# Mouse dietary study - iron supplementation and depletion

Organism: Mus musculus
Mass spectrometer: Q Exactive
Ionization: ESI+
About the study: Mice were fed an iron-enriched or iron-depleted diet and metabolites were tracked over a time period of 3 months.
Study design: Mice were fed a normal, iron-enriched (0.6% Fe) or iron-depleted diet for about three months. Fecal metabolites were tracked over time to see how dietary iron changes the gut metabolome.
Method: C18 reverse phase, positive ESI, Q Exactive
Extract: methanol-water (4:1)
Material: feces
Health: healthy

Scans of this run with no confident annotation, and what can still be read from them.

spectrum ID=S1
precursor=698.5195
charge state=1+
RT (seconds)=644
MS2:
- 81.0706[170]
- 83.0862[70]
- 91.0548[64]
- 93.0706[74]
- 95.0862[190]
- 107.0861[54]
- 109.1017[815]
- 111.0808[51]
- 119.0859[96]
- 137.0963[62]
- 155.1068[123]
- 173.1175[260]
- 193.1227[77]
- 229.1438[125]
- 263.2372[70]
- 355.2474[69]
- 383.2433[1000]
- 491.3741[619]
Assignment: Ion formula probably C39H72NO9+.

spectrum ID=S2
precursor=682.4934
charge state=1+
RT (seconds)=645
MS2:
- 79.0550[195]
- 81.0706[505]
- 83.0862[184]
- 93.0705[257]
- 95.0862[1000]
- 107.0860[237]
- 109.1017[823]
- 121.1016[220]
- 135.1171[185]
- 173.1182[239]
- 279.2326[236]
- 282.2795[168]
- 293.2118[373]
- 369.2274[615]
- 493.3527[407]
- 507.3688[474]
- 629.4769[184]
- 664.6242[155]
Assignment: Formula candidates: C35H74NO7P2+ 0.12. Fragments with one fitting formula: 109.1017 C8H13+, 95.0862 C7H11+, 81.0706 C6H9+.

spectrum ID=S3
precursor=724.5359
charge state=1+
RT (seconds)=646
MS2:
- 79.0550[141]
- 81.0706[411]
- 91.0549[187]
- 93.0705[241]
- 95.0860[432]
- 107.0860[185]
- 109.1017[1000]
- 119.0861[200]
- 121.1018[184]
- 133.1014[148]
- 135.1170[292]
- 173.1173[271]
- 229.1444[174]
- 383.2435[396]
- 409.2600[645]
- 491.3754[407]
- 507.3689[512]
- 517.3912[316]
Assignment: Assigned ions: 507.3689 C30H51O6+, 409.2600 C23H37O6+, 109.1017 C8H13+, 95.0860 C7H11+. Ion formula probably C41H74NO9+.

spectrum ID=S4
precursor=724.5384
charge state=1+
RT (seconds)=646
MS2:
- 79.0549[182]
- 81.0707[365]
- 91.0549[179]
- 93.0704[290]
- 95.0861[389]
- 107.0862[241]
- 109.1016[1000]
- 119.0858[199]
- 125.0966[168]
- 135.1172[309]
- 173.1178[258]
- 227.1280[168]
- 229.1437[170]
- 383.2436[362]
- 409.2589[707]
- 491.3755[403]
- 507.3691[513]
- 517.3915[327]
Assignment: Ion formula probably C41H74NO9+.

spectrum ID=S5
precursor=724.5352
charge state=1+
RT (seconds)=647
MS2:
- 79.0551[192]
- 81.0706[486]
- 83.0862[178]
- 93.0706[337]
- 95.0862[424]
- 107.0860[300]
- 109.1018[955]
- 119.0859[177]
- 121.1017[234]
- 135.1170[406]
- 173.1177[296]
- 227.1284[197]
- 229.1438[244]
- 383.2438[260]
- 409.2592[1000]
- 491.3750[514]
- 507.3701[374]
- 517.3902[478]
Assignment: Ion formula probably C41H74NO9+.

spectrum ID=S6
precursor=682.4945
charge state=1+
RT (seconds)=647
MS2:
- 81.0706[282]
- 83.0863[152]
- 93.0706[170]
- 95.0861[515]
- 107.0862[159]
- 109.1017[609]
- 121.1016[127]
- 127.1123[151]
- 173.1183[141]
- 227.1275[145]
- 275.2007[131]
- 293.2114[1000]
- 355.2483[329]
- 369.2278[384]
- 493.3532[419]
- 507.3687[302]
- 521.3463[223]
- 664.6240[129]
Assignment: Fragments with one fitting formula: 109.1017 C8H13+, 95.0861 C7H11+, 81.0706 C6H9+.

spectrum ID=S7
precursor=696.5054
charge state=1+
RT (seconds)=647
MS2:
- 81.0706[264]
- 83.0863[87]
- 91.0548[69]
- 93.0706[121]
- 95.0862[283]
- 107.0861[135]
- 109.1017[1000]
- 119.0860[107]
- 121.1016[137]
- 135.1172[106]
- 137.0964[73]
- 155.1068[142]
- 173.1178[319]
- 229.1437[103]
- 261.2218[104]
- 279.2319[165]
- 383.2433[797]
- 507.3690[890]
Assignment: Ion formula probably C39H70NO9+.

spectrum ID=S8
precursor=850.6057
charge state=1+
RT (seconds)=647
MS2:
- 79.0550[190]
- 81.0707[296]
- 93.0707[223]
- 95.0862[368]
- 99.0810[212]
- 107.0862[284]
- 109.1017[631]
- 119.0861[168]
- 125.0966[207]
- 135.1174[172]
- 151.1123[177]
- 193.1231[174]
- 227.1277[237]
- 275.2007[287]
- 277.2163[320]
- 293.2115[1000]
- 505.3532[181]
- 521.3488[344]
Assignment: Fragments with one fitting formula: 109.1017 C8H13+, 107.0862 C8H11+, 95.0862 C7H11+.

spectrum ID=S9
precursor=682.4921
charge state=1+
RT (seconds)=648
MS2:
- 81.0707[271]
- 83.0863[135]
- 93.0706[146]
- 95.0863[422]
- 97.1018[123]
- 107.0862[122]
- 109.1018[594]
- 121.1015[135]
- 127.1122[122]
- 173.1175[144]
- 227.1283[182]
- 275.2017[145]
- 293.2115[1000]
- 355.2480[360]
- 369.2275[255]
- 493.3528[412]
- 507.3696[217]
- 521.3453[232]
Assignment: Fragments with one fitting formula: 109.1018 C8H13+, 95.0863 C7H11+, 81.0707 C6H9+.

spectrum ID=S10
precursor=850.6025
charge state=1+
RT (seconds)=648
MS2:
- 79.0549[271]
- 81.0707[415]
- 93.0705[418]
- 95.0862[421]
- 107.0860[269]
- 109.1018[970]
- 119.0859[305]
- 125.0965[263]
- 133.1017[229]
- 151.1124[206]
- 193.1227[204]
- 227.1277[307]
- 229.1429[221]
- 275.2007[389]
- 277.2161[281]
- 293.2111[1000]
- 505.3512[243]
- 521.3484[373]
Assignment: Fragments with one fitting formula: 109.1018 C8H13+, 95.0862 C7H11+, 93.0705 C7H9+.

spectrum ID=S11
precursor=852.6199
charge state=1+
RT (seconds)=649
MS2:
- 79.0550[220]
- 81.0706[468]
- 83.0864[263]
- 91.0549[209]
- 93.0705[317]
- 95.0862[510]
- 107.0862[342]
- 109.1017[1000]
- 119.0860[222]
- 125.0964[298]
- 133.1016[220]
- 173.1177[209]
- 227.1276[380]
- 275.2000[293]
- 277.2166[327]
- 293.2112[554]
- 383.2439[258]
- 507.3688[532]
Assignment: Fragments with one fitting formula: 109.1017 C8H13+, 95.0862 C7H11+, 81.0706 C6H9+.

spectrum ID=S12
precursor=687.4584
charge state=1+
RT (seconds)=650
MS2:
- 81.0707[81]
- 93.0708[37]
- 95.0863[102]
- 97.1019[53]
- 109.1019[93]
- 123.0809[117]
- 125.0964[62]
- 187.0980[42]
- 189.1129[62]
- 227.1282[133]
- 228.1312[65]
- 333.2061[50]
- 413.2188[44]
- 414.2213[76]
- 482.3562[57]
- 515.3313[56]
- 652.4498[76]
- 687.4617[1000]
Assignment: Fragments with one fitting formula: 123.0809 C8H11O+, 109.1019 C8H13+, 95.0863 C7H11+.

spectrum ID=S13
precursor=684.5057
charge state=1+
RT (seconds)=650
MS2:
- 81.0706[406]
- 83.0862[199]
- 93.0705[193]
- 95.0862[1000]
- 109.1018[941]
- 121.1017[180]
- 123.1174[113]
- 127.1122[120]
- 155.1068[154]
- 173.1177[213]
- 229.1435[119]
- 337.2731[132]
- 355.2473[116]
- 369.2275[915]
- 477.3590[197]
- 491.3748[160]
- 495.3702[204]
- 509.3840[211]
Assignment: Peaks explained: 509.3840 C30H53O6+, 369.2275 C20H33O6+, 173.1177 C9H17O3+, 109.1018 C8H13+, 95.0862 C7H11+, 81.0706 C6H9+. Ion formula probably C38H70NO9+.

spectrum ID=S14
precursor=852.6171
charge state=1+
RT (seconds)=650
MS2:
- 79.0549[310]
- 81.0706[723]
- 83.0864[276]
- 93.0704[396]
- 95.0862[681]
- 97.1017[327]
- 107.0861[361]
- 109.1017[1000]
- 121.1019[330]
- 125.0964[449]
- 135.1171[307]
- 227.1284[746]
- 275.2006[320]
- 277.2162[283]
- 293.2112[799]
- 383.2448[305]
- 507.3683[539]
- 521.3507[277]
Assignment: Fragments with one fitting formula: 109.1017 C8H13+, 95.0862 C7H11+, 81.0706 C6H9+.

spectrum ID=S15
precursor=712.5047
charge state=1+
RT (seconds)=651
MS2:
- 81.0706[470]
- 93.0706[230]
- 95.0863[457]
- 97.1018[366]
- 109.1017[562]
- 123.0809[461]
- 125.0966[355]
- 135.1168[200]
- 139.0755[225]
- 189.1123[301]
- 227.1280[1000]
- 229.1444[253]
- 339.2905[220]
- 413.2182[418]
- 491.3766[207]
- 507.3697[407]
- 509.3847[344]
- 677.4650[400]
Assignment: Formula candidates: C36H76NO8P2+ 0.22. Fragments with one fitting formula: 123.0809 C8H11O+, 109.1017 C8H13+, 81.0706 C6H9+.
